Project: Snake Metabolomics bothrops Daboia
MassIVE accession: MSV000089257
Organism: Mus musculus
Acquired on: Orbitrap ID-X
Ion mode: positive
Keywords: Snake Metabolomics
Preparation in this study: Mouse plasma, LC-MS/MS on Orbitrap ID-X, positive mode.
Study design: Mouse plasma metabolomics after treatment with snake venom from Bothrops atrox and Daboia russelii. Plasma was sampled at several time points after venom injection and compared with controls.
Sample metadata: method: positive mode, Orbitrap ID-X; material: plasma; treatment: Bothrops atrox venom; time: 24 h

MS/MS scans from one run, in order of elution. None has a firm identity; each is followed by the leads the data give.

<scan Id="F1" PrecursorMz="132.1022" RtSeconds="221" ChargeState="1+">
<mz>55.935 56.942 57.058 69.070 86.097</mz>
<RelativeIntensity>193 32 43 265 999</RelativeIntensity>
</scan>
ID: [M+H]+ of C6H13NO2; a weak lead is Isoleucine, CCC(C)C(N)C(=O)O or something close to it. (p = 0.60).
Annotated peaks: 86.097: C5H12N+ loss of CH2O2; 69.070: C5H9+ loss of CH5NO2
Possible structures for C6H13NO2 [M+H]+ (probability): Isoleucine, CCC(C)C(N)C(=O)O 0.60; Leucine, CC(C)CC(N)C(=O)O 0.06; not listed 0.34

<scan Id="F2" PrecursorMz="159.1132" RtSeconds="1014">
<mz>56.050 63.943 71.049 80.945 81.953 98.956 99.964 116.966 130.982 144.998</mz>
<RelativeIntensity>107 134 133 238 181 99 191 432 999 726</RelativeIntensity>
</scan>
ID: Ion formula probably C7H15N2O2+. This spectrum alone may not be enough to confirm it. Much of the strong signal is not assigned to this ion.

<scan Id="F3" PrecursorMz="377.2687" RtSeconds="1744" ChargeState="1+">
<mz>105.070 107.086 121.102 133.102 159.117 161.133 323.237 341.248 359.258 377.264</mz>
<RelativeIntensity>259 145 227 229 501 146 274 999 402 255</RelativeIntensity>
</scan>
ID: [M+H-H2O]+ of C23H38O5; best candidate, uncertain: Norcholic acid, CC(CC(=O)O)C1CCC2C3C(O)CC4CC(O)CCC4(C)C3CC(O)C12C. Likely class: Steroids and steroid derivatives. (p = 0.57).
Annotated peaks: 359.258: C23H35O3+ loss of H2O; 341.248: C23H33O2+ loss of 2 H2O; 323.237: C23H31O+ loss of 3 H2O; 161.133: C12H17+; 159.117: C12H15+; 133.102: C10H13+; 121.102: C9H13+; 107.086: C8H11+; 105.070: C8H9+
Possible structures (probability): Norcholic acid, CC(CC(=O)O)C1CCC2C3C(O)CC4CC(O)CCC4(C)C3CC(O)C12C as [M+H-H2O]+ 0.57; Noravicholic acid, CC(CC(=O)O)C1C(O)CC2C3C(O)CC4CC(O)CCC4(C)C3CCC21C as [M+H-H2O]+ 0.06; CC(CC(=O)O)C1CCC2C3C=CC4CC(O)CCC4(C)C3CC(O)C12C as [M+H]+ 0.05; Norhyocholic acid, CC(CC(=O)O)C1CCC2C3C(O)C(O)C4CC(O)CCC4(C)C3CCC12C as [M+H-H2O]+ 0.03; not listed 0.29

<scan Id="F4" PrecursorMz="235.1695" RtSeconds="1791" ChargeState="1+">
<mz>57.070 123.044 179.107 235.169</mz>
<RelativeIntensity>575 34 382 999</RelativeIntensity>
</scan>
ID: Likely 3,5-Ditert-butyl-4-hydroxybenzaldehyde, CC(C)(C)c1cc(C=O)cc(C(C)(C)C)c1O (C15H22O2, [M+H]+). (p = 0.88).
Annotated peaks: 235.169: C15H23O2+ (precursor); 179.107: C11H15O2+ (piece *c1cc(C=O)cc(C(C)(C)C)c1O); 123.044: C7H7O2+; 57.070: C4H9+ (piece *C(C)(C)C)
Possible structures for C15H22O2 [M+H]+ (probability): 3,5-Ditert-butyl-4-hydroxybenzaldehyde, CC(C)(C)c1cc(C=O)cc(C(C)(C)C)c1O 0.88; 3,5-Di-tert-butylsalicylaldehyde, CC(C)(C)c1cc(C=O)c(O)c(C(C)(C)C)c1 0.06; not listed 0.06

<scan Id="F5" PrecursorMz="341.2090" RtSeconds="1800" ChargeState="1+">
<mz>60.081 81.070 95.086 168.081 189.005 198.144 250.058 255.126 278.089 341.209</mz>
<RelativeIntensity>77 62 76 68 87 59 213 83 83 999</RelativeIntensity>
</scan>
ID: Not annotated.

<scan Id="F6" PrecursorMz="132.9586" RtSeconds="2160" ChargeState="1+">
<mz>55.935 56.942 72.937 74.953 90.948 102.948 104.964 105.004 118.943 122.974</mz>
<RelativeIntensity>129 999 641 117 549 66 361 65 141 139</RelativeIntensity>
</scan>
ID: Likely inorganic or metal-containing ion. (p = 0.80)
